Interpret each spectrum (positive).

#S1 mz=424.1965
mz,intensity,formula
302.1285,52,
315.1589,35,C19H23O4+ loss of C2H7NO4
325.1429,30,C20H21O4+ loss of CH9NO4
325.1801,34,
343.1532,59,C20H23O5+ loss of CH7NO3
343.1912,50,
353.1747,27,
361.1640,55,C20H25O6+ loss of CH5NO2
371.1472,39,
371.1856,67,
389.1578,93,
389.1969,100,
407.1689,88,
407.2090,39,
Which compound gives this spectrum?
Likely formula C21H26O8 ([M+NH4]+, ion C21H30NO8+). Estimated probability 0.90. Retention 6.7 min.

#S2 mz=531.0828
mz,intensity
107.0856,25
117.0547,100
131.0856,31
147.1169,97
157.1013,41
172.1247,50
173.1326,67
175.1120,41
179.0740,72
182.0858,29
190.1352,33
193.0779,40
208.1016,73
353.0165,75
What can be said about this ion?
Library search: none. No confident formula. Small ions: 173.1326 C13H17+, 157.1013 C12H13+, 147.1169 C11H15+, 131.0856 C10H11+, 117.0547 C5H9O3+, 107.0856 C8H11+. Retention 6.4 min.

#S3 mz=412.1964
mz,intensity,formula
271.1325,23,C17H19O3+ loss of C3H11NO5
285.1483,28,C18H21O3+ loss of C2H9NO5
303.1588,25,C18H23O4+ loss of C2H7NO4
313.1431,27,C19H21O4+ loss of CH9NO4
317.1379,23,C18H21O5+ loss of C2H9NO3
331.1532,52,C19H23O5+ loss of CH7NO3
331.1903,29,
349.1640,42,C19H25O6+ loss of CH5NO2
359.1479,45,
359.1858,42,
363.1433,23,C19H23O7+ loss of CH7NO
377.1584,100,
377.1973,44,
395.1694,67,C20H27O8+ loss of NH3
Annotation?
Likely formula C20H26O8 ([M+NH4]+, ion C20H30NO8+). Estimated probability 0.95. Retention 6.6 min.

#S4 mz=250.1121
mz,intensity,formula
134.0462,4,
182.0496,100,C6H8N5S+ (piece *Nc1nc(SC)nc2nc[nH]c12)
190.1223,6,
194.0496,19,C7H8N5S+ (piece *CNc1nc(SC)nc2nc[nH]c12)
250.1123,58,C11H16N5S+ precursor
Which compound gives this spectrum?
[M+H]+ of C11H15N5S, probably N-(3-methylbut-2-enyl)-2-methylsulfanyl-7H-purin-6-amine, CSc1nc(NCC=C(C)C)c2[nH]cnc2n1. Likely class: Imidazopyrimidines. Estimated probability 0.76. Retention 6.9 min.
Structure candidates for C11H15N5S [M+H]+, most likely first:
- N-(3-methylbut-2-enyl)-2-methylsulfanyl-7H-purin-6-amine, CSc1nc(NCC=C(C)C)c2[nH]cnc2n1, p=76%
- something else, p=24%

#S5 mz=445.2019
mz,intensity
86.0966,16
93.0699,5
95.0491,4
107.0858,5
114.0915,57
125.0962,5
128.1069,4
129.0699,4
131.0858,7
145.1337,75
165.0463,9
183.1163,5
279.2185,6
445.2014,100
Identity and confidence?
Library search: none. No confident formula. Small ions: 145.1337 C7H17N2O+, 131.0858 C10H11+, 129.0699 C10H9+, 128.1069 C7H14NO+, 125.0962 C8H13O+, 114.0915 C6H12NO+, 107.0858 C8H11+, 93.0699 C7H9+, 86.0966 C5H12N+. Possible markers: 86.0966 (leucine or isoleucine immonium). Retention 6.9 min.

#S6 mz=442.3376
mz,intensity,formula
115.0755,14,C6H11O2+
117.0911,100,C6H13O2+
175.1331,45,C9H19O3+
233.1750,15,C12H25O4+
361.1641,7,
361.2019,7,
379.1760,7,
389.1500,7,
389.1997,14,
407.1602,13,
407.2075,13,
424.2859,13,
425.1757,7,
425.3101,13,C21H45O8+ loss of NH3
Annotation?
Likely PPG (7), CC(O)COC(C)COC(C)COC(C)COC(C)COC(C)COC(C)CO or a close isomer (C21H44O8, [M+NH4]+). Likely class: Organooxygen compounds. A better scan would help confirm this. Estimated probability 0.73. Retention 7.0 min.
Structure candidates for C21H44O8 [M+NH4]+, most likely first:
- PPG (7), CC(O)COC(C)COC(C)COC(C)COC(C)COC(C)COC(C)CO, p=15%
- something else, p=85%

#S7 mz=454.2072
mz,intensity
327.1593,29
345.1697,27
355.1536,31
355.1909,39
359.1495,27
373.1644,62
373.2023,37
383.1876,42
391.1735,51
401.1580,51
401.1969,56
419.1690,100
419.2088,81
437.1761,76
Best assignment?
Likely formula C22H28O9 ([M+NH4]+, ion C22H32NO9+). Retention 6.4 min.

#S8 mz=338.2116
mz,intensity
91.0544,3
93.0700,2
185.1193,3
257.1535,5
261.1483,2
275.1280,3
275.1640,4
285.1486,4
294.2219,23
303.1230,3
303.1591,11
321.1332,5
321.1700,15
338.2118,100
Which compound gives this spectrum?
Likely formula C22H27NO2 ([M+H]+, ion C22H28NO2+). Retention 6.6 min.

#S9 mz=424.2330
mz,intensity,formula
315.1590,31,C19H23O4+ loss of C3H11NO3
325.1804,38,C21H25O3+ loss of CH9NO4
329.1381,29,C19H21O5+ loss of C3H13NO2
343.1536,56,C20H23O5+ loss of C2H11NO2
343.1912,61,C21H27O4+ loss of CH7NO3
347.1491,28,C19H23O6+ loss of C3H11NO
361.1645,52,C20H25O6+ loss of C2H9NO
361.2021,33,C21H29O5+ loss of CH5NO2
371.1479,47,
371.1861,63,C22H27O5+ loss of 2 H2O + NH3
389.1582,100,
389.1973,98,C22H29O6+ loss of H2O + NH3
407.1693,85,
407.2088,48,
What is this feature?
Likely formula C22H30O7 ([M+NH4]+, ion C22H34NO7+). Estimated probability 0.90. Retention 6.7 min.

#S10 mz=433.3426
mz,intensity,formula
84.0810,43,C5H10N+
114.0914,32,C6H12NO+
131.1180,3,
143.1180,100,C7H15N2O+
145.1336,9,C7H17N2O+
433.3433,36,C26H45N2O3+ precursor
Which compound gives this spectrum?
Ion formula probably C26H45N2O3+. Estimated probability 0.64. Retention 6.9 min.

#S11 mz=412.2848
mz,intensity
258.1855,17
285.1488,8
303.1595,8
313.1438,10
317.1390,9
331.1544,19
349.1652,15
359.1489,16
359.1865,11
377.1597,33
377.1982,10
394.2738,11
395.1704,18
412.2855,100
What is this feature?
Ion formula probably C26H38NO3+. Retention 6.3 min.

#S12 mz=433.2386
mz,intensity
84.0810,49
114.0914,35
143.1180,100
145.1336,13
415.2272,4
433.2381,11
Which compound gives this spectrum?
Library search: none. Candidate ion formulas, none certain: C21H33N6O2S+ (92% of fragment height). Small ions: 145.1336 C7H17N2O+, 143.1180 C7H15N2O+, 114.0914 C6H12NO+, 84.0810 C5H10N+. Possible markers: 84.0810 (lysine or pipecolate immonium). Retention 6.9 min.

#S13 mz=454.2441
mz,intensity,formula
107.0855,29,C8H11+
135.0805,32,C9H11O+
313.1799,30,C20H25O3+ loss of C3H11NO5
341.1749,30,C21H25O4+ loss of C2H11NO4
355.1907,45,C22H27O4+ loss of CH9NO4
373.1629,36,
373.2018,66,C22H29O5+ loss of CH7NO3
383.1857,36,C23H27O5+ loss of H9NO3
391.1721,45,
401.1983,84,
419.1668,63,
419.2150,100,
437.1672,43,
437.2198,44,
Identity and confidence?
Likely formula C23H32O8 ([M+NH4]+, ion C23H36NO8+). Estimated probability 0.94. Retention 7.0 min.

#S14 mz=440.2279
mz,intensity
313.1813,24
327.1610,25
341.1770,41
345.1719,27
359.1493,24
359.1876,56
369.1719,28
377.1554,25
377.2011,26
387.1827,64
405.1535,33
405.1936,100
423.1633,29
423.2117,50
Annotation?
Ion formula C22H34NO8+; adduct and structure open. A better scan would help confirm this. Retention 6.6 min.

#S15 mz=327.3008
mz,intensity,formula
107.0856,3,C8H11+
109.1012,7,C8H13+
126.1278,23,C8H16N+
127.1117,14,C8H15O+
133.1012,4,
142.1591,31,C9H20N+ loss of C10H19NO2
144.1383,9,C8H18NO+ loss of C11H21NO
168.1384,9,C10H18NO+ loss of C9H21NO
186.1491,26,C10H20NO2+ loss of C9H19N
291.1589,4,
292.1624,7,
310.1360,4,
310.1723,7,
327.3007,100,C19H39N2O2+ precursor
Identity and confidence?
Ion formula probably C19H39N2O2+. Estimated probability 0.75. Retention 6.9 min.

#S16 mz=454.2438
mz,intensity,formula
107.0858,33,C8H11+
327.1588,34,C20H23O4+ loss of C3H13NO4
355.1534,36,C21H23O5+ loss of C2H13NO3
355.1908,47,C22H27O4+ loss of CH9NO4
373.1641,59,C21H25O6+ loss of C2H11NO2
373.2017,53,C22H29O5+ loss of CH7NO3
383.1877,54,
391.1706,53,
391.2216,33,
401.1578,63,
401.1967,78,C23H29O6+ loss of 2 H2O + NH3
419.1688,100,
419.2084,94,
437.1740,64,
Identity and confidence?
Ion formula C23H36NO8+; adduct and structure open. Estimated probability 1.00. Retention 6.7 min.

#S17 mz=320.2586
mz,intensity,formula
81.0702,15,C6H9+
93.0700,13,C7H9+
95.0856,23,C7H11+
107.0856,15,C8H11+
109.1013,19,C8H13+
121.1013,15,C9H13+ loss of C11H21NO2
123.1169,14,C9H15+ loss of C11H19NO2
135.1170,24,C10H15+ loss of C10H19NO2
149.1326,19,C11H17+ loss of C9H17NO2
191.1795,15,C14H23+ loss of C6H11NO2
285.1486,23,
303.1591,29,
303.2316,22,C20H31O2+ loss of NH3
320.2585,100,C20H34NO2+ precursor
Identity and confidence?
Ion formula C20H34NO2+; adduct and structure open. Estimated probability 0.99. Retention 6.8 min.

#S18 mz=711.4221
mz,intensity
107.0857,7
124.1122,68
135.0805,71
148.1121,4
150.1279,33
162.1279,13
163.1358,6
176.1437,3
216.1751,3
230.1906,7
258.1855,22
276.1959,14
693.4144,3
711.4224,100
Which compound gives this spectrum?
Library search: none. Candidate ion formulas, none certain: C40H59N2O9+ (95% of fragment height). If right, neutral C40H58N2O9, [M+H]+. If C40H59N2O9+: main product ions: 276.1959 C17H26NO2+, 258.1855 C17H24NO+, 230.1906 C16H24N+, 216.1751 C15H22N+, 162.1279 C11H16N+, 150.1279 C10H16N+, 148.1121 C10H14N+, 135.0805 C9H11O+, 124.1122 C8H14N+, 107.0857 C8H11+. Retention 6.8 min.

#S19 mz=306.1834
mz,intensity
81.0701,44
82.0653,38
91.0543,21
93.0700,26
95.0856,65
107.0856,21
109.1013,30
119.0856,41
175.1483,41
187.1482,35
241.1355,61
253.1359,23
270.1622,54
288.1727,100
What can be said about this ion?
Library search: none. Candidate ion formulas, none certain: C15H29ClNO3+ (100% of fragment height). Precursor loses H2O to 288.1727, 2 H2O to 270.1622. Small ions: 119.0856 C9H11+, 109.1013 C8H13+, 107.0856 C8H11+, 95.0856 C7H11+, 93.0700 C7H9+, 91.0543 C7H7+, 82.0653 C5H8N+, 81.0701 C6H9+. Possible markers: 91.0543 (benzyl or tropylium). Retention 6.4 min.

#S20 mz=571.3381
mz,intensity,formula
94.0639,6,
96.0795,5,
105.0686,5,
107.0842,4,
133.0649,7,C9H9O+
150.0914,8,C9H12NO+
150.1279,5,C10H16N+
178.1228,12,C11H16NO+
196.1334,5,C11H18NO2+
318.2430,6,C20H32NO2+
450.3011,5,C29H40NO3+ loss of C3H7NO4
509.3369,9,C31H45N2O4+ loss of CH2O3
527.3481,100,C31H47N2O5+ loss of CO2
571.3387,27,C32H47N2O7+ precursor
Which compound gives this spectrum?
Likely formula C32H46N2O7 ([M+H]+, ion C32H47N2O7+). Estimated probability 0.90. Retention 6.4 min.

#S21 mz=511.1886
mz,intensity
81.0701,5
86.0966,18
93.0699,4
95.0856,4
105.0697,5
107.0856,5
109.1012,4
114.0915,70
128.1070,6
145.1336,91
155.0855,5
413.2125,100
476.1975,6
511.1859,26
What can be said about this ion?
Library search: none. No confident formula. Precursor loses H3PO4 to 413.2125. Small ions: 145.1336 C7H17N2O+, 128.1070 C7H14NO+, 114.0915 C6H12NO+, 105.0697 C8H9+, 86.0966 C5H12N+. Possible markers: 86.0966 (leucine or isoleucine immonium). Retention 6.4 min.

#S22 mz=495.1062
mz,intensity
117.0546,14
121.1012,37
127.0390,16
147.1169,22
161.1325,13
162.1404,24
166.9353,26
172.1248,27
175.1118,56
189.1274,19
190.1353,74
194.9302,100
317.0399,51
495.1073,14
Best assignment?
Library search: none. No confident formula. Small ions: 161.1325 C12H17+, 147.1169 C11H15+, 127.0390 C6H7O3+, 121.1012 C9H13+, 117.0546 C5H9O3+. Retention 6.9 min.

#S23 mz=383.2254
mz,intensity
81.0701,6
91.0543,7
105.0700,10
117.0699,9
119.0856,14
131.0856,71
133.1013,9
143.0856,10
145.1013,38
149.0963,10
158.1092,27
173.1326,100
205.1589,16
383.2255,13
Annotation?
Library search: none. Candidate ion formulas, none certain: C21H35O4S+ (94% of fragment height). If C21H35O4S+: fragment formulas: 205.1589 C14H21O+, 173.1326 C13H17+, 149.0963 C10H13O+, 145.1013 C11H13+, 143.0856 C11H11+, 131.0856 C10H11+, 119.0856 C9H11+, 117.0699 C9H9+, 105.0700 C8H9+, 91.0543 C7H7+, 81.0701 C6H9+. Retention 6.7 min.

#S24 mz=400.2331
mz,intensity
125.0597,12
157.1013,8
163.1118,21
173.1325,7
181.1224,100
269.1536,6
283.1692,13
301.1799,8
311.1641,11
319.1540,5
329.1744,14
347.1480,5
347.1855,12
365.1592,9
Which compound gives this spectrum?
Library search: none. Candidate ion formulas, none certain: C20H34NO7+ (85% of fragment height). If right, neutral C20H30O7, [M+NH4]+. If C20H34NO7+: fragment formulas: 347.1855 C20H27O5+, 329.1744 C20H25O4+, 319.1540 C18H23O5+, 311.1641 C20H23O3+, 301.1799 C19H25O3+, 283.1692 C19H23O2+, 269.1536 C18H21O2+, 181.1224 C11H17O2+, 173.1325 C13H17+, 163.1118 C11H15O+, 157.1013 C12H13+, 125.0597 C7H9O2+. Retention 6.4 min.

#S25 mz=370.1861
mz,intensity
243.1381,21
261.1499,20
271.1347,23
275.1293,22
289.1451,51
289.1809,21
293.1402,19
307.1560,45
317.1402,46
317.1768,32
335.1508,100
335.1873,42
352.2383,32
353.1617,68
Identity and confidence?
Ion formula probably C18H28NO7+. This ion alone may not settle the call. Retention 6.4 min.

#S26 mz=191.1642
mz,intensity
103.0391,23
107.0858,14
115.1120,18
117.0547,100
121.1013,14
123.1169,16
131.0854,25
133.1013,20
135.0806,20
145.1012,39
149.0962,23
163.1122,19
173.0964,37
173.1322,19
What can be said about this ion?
Ion formula probably C10H23O3+. The call may need more than this one scan. Some main peaks are unassigned, so the spectrum may be mixed. Retention 6.8 min.

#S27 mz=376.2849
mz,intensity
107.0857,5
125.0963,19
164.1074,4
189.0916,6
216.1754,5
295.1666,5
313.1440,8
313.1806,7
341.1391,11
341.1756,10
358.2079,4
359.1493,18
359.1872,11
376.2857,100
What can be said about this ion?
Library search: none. No confident formula. Small ions: 164.1074 C10H14NO+, 125.0963 C8H13O+, 107.0857 C8H11+. Retention 6.8 min.

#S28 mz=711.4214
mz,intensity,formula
93.0700,7,C7H9+
95.0495,6,C6H7O+
97.0649,8,C6H9O+
105.0702,7,C8H9+
107.0856,12,C8H11+
109.0652,7,C7H9O+
109.1015,7,C8H13+
121.0650,7,C8H9O+
135.0804,51,C9H11O+
145.1019,7,C11H13+
657.3896,7,C40H53N2O6+ loss of 3 H2O
675.4011,49,C40H55N2O7+ loss of 2 H2O
693.4122,66,C40H57N2O8+ loss of H2O
711.4241,100,C40H59N2O9+ precursor
What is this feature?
Ion formula probably C40H59N2O9+. Estimated probability 0.58. Retention 6.5 min.

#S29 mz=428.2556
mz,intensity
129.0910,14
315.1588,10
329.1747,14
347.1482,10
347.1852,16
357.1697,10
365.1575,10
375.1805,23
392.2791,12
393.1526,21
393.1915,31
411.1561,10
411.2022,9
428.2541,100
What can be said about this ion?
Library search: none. No confident formula. Precursor loses HCl to 392.2791. Small ions: 129.0910 C7H13O2+. Retention 6.5 min.

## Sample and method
Source given for the study: Ocean Environmental Samples
Instrument: Q Exactive
This injection: method: Q Exactive LC-MS
Data set: 220420 PlumesBlooms EnvMetabOrbi
